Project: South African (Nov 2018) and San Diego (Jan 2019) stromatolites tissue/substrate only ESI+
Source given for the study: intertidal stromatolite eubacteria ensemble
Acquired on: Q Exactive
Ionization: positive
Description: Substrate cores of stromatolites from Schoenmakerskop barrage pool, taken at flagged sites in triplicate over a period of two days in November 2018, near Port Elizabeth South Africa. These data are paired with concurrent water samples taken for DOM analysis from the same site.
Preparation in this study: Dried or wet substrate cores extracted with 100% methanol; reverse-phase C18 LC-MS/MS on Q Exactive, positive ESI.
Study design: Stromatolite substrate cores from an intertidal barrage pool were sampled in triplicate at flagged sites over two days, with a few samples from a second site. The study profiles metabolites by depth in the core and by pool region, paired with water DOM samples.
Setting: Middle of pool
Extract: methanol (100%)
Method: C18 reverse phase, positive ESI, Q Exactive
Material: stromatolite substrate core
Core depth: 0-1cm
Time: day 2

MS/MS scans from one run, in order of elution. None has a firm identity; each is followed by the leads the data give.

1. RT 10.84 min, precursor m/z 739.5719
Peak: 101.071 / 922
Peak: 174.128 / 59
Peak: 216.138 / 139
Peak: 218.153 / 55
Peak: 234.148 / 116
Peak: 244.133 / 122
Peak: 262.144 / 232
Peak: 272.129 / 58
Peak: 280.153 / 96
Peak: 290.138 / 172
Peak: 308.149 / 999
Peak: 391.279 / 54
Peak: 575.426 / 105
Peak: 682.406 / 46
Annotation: Fragments with one fitting formula: 174.128 C12H16N+, 101.071 C4H9N2O+. Formula: undetermined. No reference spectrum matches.

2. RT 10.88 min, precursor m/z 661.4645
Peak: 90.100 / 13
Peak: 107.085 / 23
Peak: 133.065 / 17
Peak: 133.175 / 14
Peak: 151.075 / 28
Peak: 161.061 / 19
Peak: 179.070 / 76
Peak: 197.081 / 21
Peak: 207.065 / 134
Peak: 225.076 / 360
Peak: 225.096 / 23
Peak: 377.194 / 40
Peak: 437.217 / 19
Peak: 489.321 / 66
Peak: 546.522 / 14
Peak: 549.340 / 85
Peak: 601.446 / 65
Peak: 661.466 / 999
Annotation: C37H66NaO8+; most likely C37H66O8 as [M+Na]+. No structure assigned. This ion alone may not settle the call.
Peak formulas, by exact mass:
107.085: C8H11+
133.065: C9H9O+
151.075: C9H11O2+
179.070: C10H11O3+
197.081: C10H13O4+
207.065: C11H11O4+
225.076: C11H13O5+
225.096: C8H17O7+
377.194: C19H30NaO6+
437.217: C21H34NaO8+
489.321: C27H46NaO6+ (C10H20O2 lost)
549.340: C29H50NaO8+ (C8H16 lost)
661.466: C37H66NaO8+ precursor

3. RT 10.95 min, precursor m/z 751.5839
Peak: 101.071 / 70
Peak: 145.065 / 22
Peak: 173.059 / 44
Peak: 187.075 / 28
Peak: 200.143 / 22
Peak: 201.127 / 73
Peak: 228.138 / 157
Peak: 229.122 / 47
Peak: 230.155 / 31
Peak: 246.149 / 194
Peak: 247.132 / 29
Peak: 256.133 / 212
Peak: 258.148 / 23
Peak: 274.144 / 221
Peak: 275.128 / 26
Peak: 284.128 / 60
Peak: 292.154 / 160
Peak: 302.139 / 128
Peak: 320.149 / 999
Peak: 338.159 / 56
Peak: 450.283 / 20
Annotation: Fragments with one fitting formula: 101.071 C4H9N2O+. Formula candidates: C43H79N2O8+ (score 0.21, explains 100%). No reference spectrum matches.

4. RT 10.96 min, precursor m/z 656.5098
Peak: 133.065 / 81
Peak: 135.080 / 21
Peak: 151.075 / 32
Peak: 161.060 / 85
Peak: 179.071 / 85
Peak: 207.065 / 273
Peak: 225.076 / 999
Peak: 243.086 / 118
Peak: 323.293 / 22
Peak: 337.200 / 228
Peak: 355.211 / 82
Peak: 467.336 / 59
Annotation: C37H70NO8+; most likely C37H66O8 as [M+NH4]+. No structure assigned.
Peak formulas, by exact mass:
133.065: C9H9O+
161.060: C10H9O2+
179.071: C10H11O3+
207.065: C11H11O4+
225.076: C11H13O5+
243.086: C11H15O6+
337.200: C19H29O5+
355.211: C19H31O6+
467.336: C27H47O6+ (C10H23NO2 lost)

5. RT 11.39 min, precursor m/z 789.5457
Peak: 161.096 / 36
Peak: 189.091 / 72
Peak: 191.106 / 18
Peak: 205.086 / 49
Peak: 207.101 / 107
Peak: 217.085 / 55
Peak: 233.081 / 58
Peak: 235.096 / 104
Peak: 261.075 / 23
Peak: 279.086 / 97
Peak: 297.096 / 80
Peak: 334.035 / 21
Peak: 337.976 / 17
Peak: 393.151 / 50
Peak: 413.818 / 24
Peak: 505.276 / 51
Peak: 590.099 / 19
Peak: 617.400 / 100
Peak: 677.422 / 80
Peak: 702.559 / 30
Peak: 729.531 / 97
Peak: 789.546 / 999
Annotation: Tentative composition C44H78NaO10+.
Peak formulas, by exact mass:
161.096: C11H13O+
189.091: C12H13O2+
191.106: C12H15O2+
205.086: C12H13O3+
207.101: C12H15O3+
217.085: C13H13O3+
233.081: C13H13O4+
235.096: C13H15O4+
261.075: C14H13O5+
279.086: C14H15O6+
297.096: C14H17O7+
393.151: C18H26NaO8+
505.276: C26H42NaO8+
617.400: C34H58NaO8+ (C10H20O2 lost)
677.422: C36H62NaO10+ (C8H16 lost)
789.546: C44H78NaO10+ precursor

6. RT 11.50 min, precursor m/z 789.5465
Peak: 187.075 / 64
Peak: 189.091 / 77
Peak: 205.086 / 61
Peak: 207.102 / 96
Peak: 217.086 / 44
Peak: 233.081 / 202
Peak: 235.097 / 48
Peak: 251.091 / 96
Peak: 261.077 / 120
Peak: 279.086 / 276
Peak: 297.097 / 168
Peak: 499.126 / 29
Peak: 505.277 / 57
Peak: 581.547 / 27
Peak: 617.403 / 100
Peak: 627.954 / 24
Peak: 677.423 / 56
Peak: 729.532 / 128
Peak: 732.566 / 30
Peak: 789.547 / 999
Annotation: Tentative composition C44H78NaO10+.
Peak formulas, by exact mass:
187.075: C12H11O2+
189.091: C12H13O2+
205.086: C12H13O3+
207.102: C12H15O3+
217.086: C13H13O3+
233.081: C13H13O4+
235.097: C13H15O4+
251.091: C13H15O5+
261.077: C14H13O5+
279.086: C14H15O6+
297.097: C14H17O7+
505.277: C26H42NaO8+
617.403: C34H58NaO8+ (C10H20O2 lost)
677.423: C36H62NaO10+ (C8H16 lost)
729.532: C44H73O8+ (H5NaO2 lost)
789.547: C44H78NaO10+ precursor

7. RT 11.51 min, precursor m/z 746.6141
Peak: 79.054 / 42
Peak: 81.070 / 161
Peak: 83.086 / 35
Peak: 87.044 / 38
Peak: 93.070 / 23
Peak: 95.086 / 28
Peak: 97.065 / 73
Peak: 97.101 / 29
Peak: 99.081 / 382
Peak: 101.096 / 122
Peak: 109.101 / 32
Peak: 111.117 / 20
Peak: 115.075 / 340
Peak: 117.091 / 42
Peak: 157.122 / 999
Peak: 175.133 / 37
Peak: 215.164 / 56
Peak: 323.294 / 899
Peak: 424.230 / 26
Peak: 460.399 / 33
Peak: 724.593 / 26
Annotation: Formula candidates: C42H84NO9+ (score 0.75, explains 95%). Top candidate: [M+H]+ of C42H83NO9. Under C42H84NO9+: peaks explained: 323.294 C21H39O2+, 215.164 C12H23O3+, 157.122 C9H17O2+, 117.091 C6H13O2+, 115.075 C6H11O2+, 101.096 C6H13O+, 99.081 C6H11O+, 97.065 C6H9O+, 81.070 C6H9+, 79.054 C6H7+. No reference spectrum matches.

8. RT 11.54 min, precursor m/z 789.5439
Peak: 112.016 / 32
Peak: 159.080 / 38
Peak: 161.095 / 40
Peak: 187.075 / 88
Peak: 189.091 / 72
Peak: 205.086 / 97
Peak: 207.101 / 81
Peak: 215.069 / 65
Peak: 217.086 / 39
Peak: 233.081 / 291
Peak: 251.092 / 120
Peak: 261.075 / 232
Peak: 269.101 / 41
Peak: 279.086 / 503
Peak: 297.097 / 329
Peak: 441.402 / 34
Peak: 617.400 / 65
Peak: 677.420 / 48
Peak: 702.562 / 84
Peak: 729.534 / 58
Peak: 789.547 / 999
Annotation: Tentative composition C44H78NaO10+.
Peak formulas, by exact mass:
159.080: C11H11O+
161.095: C11H13O+
187.075: C12H11O2+
189.091: C12H13O2+
205.086: C12H13O3+
207.101: C12H15O3+
215.069: C11H12NaO3+
217.086: C13H13O3+
233.081: C13H13O4+
251.092: C13H15O5+
261.075: C14H13O5+
269.101: C13H17O6+
279.086: C14H15O6+
297.097: C14H17O7+
617.400: C34H58NaO8+ (C10H20O2 lost)
677.420: C36H62NaO10+ (C8H16 lost)
729.534: C44H73O8+ (H5NaO2 lost)
789.547: C44H78NaO10+ precursor

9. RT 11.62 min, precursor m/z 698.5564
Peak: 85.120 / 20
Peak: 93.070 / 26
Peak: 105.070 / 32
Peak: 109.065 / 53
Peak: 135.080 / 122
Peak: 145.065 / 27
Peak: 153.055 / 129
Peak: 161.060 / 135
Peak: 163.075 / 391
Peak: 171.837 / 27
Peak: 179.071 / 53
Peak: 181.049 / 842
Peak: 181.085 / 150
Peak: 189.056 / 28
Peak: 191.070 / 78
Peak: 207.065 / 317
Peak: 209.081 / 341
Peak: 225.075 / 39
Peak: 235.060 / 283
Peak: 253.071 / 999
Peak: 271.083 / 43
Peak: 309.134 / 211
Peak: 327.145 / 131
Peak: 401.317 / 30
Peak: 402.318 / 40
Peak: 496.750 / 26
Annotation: Fragments with one fitting formula: 153.055 C8H9O3+, 109.065 C7H9O+. Formula: undetermined. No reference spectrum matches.

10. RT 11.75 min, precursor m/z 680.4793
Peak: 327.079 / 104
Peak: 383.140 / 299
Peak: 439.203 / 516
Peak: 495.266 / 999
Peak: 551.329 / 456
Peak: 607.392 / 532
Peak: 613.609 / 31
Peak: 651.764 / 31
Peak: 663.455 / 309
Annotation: Likely Tris(2,4-di-tert-butylphenyl)phosphate, CC(C)(C)c1ccc(OP(=O)(Oc2ccc(C(C)(C)C)cc2C(C)(C)C)Oc2ccc(C(C)(C)C)cc2C(C)(C)C)c(C(C)(C)C)c1 (C42H63O4P, [M+NH4]+).
Peak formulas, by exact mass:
383.140: C22H24O4P+
439.203: C26H32O4P+
495.266: C30H40O4P+ (C12H27N lost)
551.329: C34H48O4P+ (C8H19N lost)
607.392: C38H56O4P+ (C4H11N lost)
663.455: C42H64O4P+ (NH3 lost)
Ranked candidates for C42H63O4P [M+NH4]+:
Tris(2,4-di-tert-butylphenyl)phosphate, CC(C)(C)c1ccc(OP(=O)(Oc2ccc(C(C)(C)C)cc2C(C)(C)C)Oc2ccc(C(C)(C)C)cc2C(C)(C)C)c(C(C)(C)C)c1, p=84%
something else, p=16%

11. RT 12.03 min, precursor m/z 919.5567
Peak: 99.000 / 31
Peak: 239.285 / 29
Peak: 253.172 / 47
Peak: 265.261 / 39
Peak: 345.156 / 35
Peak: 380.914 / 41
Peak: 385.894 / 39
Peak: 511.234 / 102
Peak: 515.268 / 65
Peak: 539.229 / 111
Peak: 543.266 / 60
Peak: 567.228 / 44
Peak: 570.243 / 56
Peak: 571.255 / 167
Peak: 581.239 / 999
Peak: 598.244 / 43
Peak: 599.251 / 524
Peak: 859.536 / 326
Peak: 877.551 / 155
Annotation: Tentative composition C55H75N4O8+.
Peak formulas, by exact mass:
539.229: C31H31N4O5+
543.266: C36H35N2O3+
571.255: C32H35N4O6+
581.239: C33H33N4O6+
598.244: C35H36NO8+
599.251: C33H35N4O7+
859.536: C53H71N4O6+ (C2H4O2 lost)
877.551: C53H73N4O7+ (C2H2O lost)

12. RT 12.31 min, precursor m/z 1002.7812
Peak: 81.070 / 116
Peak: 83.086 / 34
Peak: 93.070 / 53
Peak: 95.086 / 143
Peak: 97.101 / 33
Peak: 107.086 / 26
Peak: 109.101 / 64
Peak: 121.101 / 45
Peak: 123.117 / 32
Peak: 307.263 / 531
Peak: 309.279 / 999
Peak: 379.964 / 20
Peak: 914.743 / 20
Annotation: Fragments with one fitting formula: 109.101 C8H13+, 95.086 C7H11+, 93.070 C7H9+, 81.070 C6H9+. Formula: undetermined. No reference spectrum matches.

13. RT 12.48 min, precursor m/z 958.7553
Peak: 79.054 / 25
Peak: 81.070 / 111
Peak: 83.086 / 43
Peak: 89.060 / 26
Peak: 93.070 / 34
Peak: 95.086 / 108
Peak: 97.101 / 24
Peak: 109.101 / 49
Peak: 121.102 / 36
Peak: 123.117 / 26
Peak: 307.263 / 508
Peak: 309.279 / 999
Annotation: Fragments with one fitting formula: 95.086 C7H11+, 81.070 C6H9+. Formula: undetermined. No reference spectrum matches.

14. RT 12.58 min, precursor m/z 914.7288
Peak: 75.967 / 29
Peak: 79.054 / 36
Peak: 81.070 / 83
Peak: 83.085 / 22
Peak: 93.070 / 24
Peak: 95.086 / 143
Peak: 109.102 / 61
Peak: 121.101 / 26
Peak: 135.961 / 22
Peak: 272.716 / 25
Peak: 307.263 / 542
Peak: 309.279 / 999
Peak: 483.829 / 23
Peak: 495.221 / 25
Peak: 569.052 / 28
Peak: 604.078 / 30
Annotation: Fragments with one fitting formula: 109.102 C8H13+, 95.086 C7H11+, 81.070 C6H9+. Formula: undetermined. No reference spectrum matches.

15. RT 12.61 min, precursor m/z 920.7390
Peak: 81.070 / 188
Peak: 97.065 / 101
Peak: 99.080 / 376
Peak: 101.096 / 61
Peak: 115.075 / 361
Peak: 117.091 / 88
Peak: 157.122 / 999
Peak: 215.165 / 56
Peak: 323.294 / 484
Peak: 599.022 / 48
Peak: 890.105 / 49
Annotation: Fragments with one fitting formula: 157.122 C9H17O2+, 101.096 C6H13O+, 81.070 C6H9+. Formula: undetermined. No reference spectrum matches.

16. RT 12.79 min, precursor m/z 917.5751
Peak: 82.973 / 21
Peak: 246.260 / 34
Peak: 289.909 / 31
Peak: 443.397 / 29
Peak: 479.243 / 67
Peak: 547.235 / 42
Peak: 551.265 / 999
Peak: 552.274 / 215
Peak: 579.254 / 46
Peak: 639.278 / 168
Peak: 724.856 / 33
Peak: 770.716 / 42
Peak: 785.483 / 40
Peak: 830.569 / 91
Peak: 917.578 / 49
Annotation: Tentative composition C56H77N4O7+.
Peak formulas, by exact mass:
547.235: C33H31N4O4+
551.265: C33H35N4O4+
552.274: C35H38NO5+
639.278: C36H39N4O7+
917.578: C56H77N4O7+ precursor
Ranked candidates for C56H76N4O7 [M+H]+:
C=Cc1c(C)c2cc3nc(c4c5nc(cc6[nH]c(cc1[nH]2)c(C)c6CC)C(C)=C5C(=O)OC4(OC)C(=O)OC)C(CCC(=O)OCC=C(C)CCCC(C)CCCC(C)CCCC(C)C)C3C, p=17%
C=Cc1c2[nH]c(c1C)C=C1N=C(C(=C(O)C(=O)OC)C3=NC(=CC4=NC(=C2)C(C)=C4CC)C(C)=C3C(=O)OC)C(CCC(=O)OCC=C(C)CCCC(C)CCCC(C)CCCC(C)C)C1C, p=6%
something else, p=77%

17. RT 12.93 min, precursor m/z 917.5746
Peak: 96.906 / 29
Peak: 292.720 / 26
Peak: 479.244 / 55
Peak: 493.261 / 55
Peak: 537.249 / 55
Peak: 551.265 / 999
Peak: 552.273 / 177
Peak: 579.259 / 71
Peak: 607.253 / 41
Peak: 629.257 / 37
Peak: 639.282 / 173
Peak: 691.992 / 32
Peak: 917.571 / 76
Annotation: Tentative composition C56H77N4O7+.
Peak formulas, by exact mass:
537.249: C32H33N4O4+
551.265: C33H35N4O4+
579.259: C34H35N4O5+
607.253: C35H35N4O6+
639.282: C36H39N4O7+
917.571: C56H77N4O7+ precursor
Ranked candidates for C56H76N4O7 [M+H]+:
C=Cc1c(C)c2cc3nc(c4c5nc(cc6[nH]c(cc1[nH]2)c(C)c6CC)C(C)=C5C(=O)OC4(OC)C(=O)OC)C(CCC(=O)OCC=C(C)CCCC(C)CCCC(C)CCCC(C)C)C3C, p=17%
C=Cc1c2[nH]c(c1C)C=C1N=C(C(=C(O)C(=O)OC)C3=NC(=CC4=NC(=C2)C(C)=C4CC)C(C)=C3C(=O)OC)C(CCC(=O)OCC=C(C)CCCC(C)CCCC(C)CCCC(C)C)C1C, p=6%
something else, p=77%

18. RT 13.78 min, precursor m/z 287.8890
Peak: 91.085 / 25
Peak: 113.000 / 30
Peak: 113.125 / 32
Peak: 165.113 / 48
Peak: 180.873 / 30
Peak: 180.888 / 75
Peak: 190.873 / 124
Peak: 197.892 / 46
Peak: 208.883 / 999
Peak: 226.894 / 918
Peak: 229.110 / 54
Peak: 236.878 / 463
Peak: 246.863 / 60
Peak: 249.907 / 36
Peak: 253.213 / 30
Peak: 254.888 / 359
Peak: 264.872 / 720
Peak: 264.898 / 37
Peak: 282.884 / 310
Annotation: Likely inorganic or metal-containing ion.

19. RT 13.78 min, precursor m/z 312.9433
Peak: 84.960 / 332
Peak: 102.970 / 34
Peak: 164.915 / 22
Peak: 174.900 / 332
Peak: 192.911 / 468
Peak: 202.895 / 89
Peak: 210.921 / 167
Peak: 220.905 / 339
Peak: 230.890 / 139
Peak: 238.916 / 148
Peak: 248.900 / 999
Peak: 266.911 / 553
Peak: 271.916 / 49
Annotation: Likely inorganic or metal-containing ion.
